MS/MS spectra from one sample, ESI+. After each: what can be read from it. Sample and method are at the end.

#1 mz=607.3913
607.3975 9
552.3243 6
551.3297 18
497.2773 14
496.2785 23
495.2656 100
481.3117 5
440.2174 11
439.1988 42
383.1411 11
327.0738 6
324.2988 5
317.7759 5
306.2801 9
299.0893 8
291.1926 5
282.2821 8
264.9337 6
Best ion formula, uncertain: C38H56O4P+. This scan alone may not settle the call. RT 10.6 min.
Fragment ions: 383.1411: C22H24O4P+; 495.2656: C30H40O4P+; 551.3297: C34H48O4P+ (loss of C4H8); 607.3975: precursor

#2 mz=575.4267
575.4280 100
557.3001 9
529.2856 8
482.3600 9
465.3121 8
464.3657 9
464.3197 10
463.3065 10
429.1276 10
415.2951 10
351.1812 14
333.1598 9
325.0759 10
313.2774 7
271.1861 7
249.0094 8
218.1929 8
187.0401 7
Best ion formula, uncertain: C33H60NaO6+. This scan alone may not settle the call. RT 10.7 min.

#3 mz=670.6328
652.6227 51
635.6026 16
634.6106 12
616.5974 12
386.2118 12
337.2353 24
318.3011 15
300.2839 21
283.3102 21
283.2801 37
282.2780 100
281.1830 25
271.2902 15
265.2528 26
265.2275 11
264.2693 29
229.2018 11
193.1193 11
Probably Cer 41:0;O4, C41H83NO5, as [M+H]+. RT 10.7 min.
Fragment ions: 264.2693: C18H34N+; 265.2528: C18H33O+; 282.2780: C18H36NO+; 318.3011: C18H40NO3+; 634.6106: C41H80NO3+ (loss of 2 H2O); 652.6227: C41H82NO4+ (loss of H2O)

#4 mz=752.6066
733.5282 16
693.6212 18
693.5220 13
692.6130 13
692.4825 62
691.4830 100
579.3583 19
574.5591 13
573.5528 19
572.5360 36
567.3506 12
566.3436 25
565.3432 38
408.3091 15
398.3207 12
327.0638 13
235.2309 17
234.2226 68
The ion is C44H82NO8+. This scan alone may not settle the call. Much of the strong signal is not assigned to this ion. RT 10.7 min.

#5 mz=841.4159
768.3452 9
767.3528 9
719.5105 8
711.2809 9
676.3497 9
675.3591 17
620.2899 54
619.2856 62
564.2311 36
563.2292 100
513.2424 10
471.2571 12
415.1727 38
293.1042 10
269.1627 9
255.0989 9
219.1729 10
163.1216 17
Best ion formula, uncertain: C49H61O12+. This scan alone may not settle the call. RT 10.7 min.

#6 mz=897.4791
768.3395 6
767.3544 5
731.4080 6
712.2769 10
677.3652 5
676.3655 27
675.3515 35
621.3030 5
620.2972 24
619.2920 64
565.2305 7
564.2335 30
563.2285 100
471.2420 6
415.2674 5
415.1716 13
Best ion formula, uncertain: C53H69O12+. RT 10.8 min.
Fragment ions: 415.2674: C22H39O7+; 471.2420: C20H39O12+; 563.2285: C32H35O9+; 619.2920: C36H43O9+; 675.3515: C40H51O9+; 677.3652: C40H53O9+; 731.4080: C51H55O4+
Candidates for C53H68O12 [M+H]+, with the chance of each: CC(C)(C)c1cc(CCC(=O)OCC(COC(=O)CCc2ccc(O)cc2)(COC(=O)CCc2ccc(O)cc2)COC(=O)CCc2cc(C(C)(C)C)c(O)c(C(C)(C)C)c2)ccc1O (in silico) 0.14; none of these 0.86

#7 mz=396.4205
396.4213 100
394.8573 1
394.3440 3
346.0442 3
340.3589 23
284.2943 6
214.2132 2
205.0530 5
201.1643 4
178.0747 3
Best ion formula, uncertain: C26H54NO+. RT 10.8 min.

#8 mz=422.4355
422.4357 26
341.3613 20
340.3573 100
[M+H]+ of C28H55NO; probably N-cyclohexyldocosanamide, CCCCCCCCCCCCCCCCCCCCCC(=O)NC1CCCCC1 or a near isomer. Class: Fatty Acyls. RT 10.8 min.
Fragment ions: 340.3573: C22H46NO+ (loss of C6H10); 422.4357: precursor
Candidates for C28H55NO [M+H]+, with the chance of each: N-cyclohexyldocosanamide, CCCCCCCCCCCCCCCCCCCCCC(=O)NC1CCCCC1 0.74; none of these 0.26

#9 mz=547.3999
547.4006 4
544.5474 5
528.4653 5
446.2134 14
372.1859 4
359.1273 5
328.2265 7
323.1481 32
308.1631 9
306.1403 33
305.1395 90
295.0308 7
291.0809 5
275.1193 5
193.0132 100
Ion C33H55O6+, likely [M+H]+ of C33H54O6; structure open. RT 10.8 min.
Fragment ions: 193.0132: C9H5O5+; 305.1395: C17H21O5+; 323.1481: C17H23O6+; 547.4006: precursor
Candidates for C33H54O6 [M+H]+, with the chance of each: Tris(2-ethylhexyl)trimellitate, CCCCC(CC)COC(=O)c1ccc(C(=O)OCC(CC)CCCC)c(C(=O)OCC(CC)CCCC)c1 0.27; trioctyl benzene-1,2,4-tricarboxylate, CCCCCCCCOC(=O)c1ccc(C(=O)OCCCCCCCC)c(C(=O)OCCCCCCCC)c1 0.19; tris(6-methylheptyl) benzene-1,2,4-tricarboxylate, CC(C)CCCCCOC(=O)c1ccc(C(=O)OCCCCCC(C)C)c(C(=O)OCCCCCC(C)C)c1 0.05; trioctan-2-yl benzene-1,2,4-tricarboxylate, CCCCCCC(C)OC(=O)c1ccc(C(=O)OC(C)CCCCCC)c(C(=O)OC(C)CCCCCC)c1 0.04; none of these 0.45

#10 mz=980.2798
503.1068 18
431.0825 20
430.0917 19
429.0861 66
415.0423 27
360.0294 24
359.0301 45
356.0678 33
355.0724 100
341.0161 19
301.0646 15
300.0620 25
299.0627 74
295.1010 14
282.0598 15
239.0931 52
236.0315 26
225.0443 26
Likely siloxane background ion. This scan alone may not settle the call. RT 10.9 min.

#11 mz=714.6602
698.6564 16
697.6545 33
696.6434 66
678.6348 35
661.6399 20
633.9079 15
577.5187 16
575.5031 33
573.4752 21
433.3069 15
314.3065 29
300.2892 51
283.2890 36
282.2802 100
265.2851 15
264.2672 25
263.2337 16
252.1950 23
The ion is C43H88NO6+. This scan alone may not settle the call. RT 10.9 min.

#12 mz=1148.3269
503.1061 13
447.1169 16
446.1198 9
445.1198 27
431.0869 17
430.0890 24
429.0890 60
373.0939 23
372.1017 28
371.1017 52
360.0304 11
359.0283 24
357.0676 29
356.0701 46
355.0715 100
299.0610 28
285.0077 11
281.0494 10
Likely siloxane background ion. RT 10.9 min.

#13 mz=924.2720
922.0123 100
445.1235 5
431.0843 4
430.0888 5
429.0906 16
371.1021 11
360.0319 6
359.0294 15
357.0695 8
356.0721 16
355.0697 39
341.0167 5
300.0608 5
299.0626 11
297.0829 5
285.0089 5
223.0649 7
Likely siloxane background ion. RT 11.0 min.

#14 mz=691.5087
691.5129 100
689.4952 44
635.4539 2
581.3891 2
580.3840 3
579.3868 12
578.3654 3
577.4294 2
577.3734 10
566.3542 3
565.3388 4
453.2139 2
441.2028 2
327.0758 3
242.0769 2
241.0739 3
Best ion formula, uncertain: C39H72NaO8+. This ion alone may not settle the call. RT 11.0 min.

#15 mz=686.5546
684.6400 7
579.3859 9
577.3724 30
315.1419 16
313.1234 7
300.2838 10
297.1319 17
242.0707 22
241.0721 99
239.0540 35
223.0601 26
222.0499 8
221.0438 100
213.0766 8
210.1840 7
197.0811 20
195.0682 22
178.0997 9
Best ion formula, uncertain: C39H76NO8+. This scan alone may not settle the call. RT 11.0 min.
Fragment ions: 195.0682: C13H9NO+•; 197.0811: C10H13O4+; 210.1840: C13H24NO+; 213.0766: C10H13O5+; 221.0438: C11H9O5+; 223.0601: C11H11O5+; 239.0540: C11H11O6+; 297.1319: C15H21O6+

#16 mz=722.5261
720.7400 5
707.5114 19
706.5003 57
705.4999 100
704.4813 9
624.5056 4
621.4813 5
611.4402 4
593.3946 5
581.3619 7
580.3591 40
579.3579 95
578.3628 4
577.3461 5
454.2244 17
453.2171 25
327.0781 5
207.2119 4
Best ion formula, uncertain: C45H73NO4P+. This ion alone may not settle the call. RT 11.0 min.
Fragment ions: 327.0781: C18H16O4P+; 453.2171: C27H34O4P+; 454.2244: C27H35O4P+•; 579.3579: C36H52O4P+; 705.4999: C45H70O4P+ (loss of NH3)

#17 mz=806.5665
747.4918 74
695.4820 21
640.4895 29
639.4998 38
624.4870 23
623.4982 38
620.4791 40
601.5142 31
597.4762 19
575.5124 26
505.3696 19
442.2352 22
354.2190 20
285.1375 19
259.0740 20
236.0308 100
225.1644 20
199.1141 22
A weak lead: PC O-36:4;O, C44H82NO8P, [M+Na]+. RT 11.1 min.
Fragment ions: 225.1644: C17H21+; 259.0740: C18H11O2+; 505.3696: C30H52NO3P+•; 601.5142: C37H70NaO4+; 747.4918: C41H73NaO8P+ (loss of C3H9N)

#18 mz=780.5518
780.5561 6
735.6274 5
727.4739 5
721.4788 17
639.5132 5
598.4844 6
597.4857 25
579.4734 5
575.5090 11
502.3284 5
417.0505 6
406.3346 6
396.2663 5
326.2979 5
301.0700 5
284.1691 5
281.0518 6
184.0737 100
Ion C44H79NO8P+, likely [M+H]+ of C44H78NO8P; structure open. RT 11.1 min.
Fragment ions: 184.0737: C5H15NO4P+; 502.3284: C26H49NO6P+; 579.4734: C32H68O6P+; 598.4844: C38H64NO4+; 721.4788: C41H70O8P+ (loss of C3H9N); 780.5561: precursor

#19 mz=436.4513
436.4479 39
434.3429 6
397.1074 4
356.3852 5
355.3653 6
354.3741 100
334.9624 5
The ion is C29H58NO+. This scan alone may not settle the call. RT 11.2 min.
Fragment ions: 354.3741: C23H48NO+ (loss of C6H10); 436.4479: precursor

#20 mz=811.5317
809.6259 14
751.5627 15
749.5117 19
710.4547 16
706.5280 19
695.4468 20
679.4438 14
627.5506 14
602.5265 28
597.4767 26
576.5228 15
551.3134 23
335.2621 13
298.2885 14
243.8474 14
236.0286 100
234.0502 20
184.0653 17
A weak lead: PS 36:2, C42H78NO10P, [M+Na]+. The selected precursor is its M+1 isotope peak. RT 11.3 min.

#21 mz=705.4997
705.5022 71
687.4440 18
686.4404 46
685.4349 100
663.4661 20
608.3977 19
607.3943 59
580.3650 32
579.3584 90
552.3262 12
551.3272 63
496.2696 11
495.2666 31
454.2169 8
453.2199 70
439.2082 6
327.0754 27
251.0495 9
Best ion formula, uncertain: C45H70O4P+. This scan alone may not settle the call. RT 11.4 min.

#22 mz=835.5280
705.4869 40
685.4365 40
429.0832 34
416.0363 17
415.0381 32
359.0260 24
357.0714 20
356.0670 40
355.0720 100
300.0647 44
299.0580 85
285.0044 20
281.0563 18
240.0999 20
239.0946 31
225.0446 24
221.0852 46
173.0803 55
Likely siloxane background ion. This scan alone may not settle the call. RT 11.4 min.

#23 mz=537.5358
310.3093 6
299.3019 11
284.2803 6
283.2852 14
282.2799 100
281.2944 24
Tentatively N-[2-(hexadecanoylamino)ethyl]hexadecanamide, CCCCCCCCCCCCCCCC(=O)NCCNC(=O)CCCCCCCCCCCCCCC or a related isomer (C34H68N2O2, [M+H]+). This scan alone may not settle the call. RT 11.4 min.
Fragment ions: 281.2944: C18H37N2+; 282.2799: C18H36NO+; 310.3093: C20H40NO+
Candidates for C34H68N2O2 [M+H]+, with the chance of each: N-[2-(hexadecanoylamino)ethyl]hexadecanamide, CCCCCCCCCCCCCCCC(=O)NCCNC(=O)CCCCCCCCCCCCCCC 0.53; none of these 0.47

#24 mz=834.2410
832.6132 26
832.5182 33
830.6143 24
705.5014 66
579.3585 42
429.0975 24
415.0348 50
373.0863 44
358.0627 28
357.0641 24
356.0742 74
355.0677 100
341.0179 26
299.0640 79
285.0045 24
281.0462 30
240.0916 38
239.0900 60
Likely siloxane background ion. This scan alone may not settle the call. RT 11.5 min.

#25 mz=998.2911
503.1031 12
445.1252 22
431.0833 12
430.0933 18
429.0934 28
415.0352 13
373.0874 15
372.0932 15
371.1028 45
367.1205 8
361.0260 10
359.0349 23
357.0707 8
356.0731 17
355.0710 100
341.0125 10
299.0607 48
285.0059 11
Likely siloxane background ion. RT 11.5 min.

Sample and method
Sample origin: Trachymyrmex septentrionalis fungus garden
Mass spectrometer: maXis
Method: C18 reversed phase, ESI, maXis Q-TOF
Extract: dichloromethane/methanol
Material: fungus garden
Dataset: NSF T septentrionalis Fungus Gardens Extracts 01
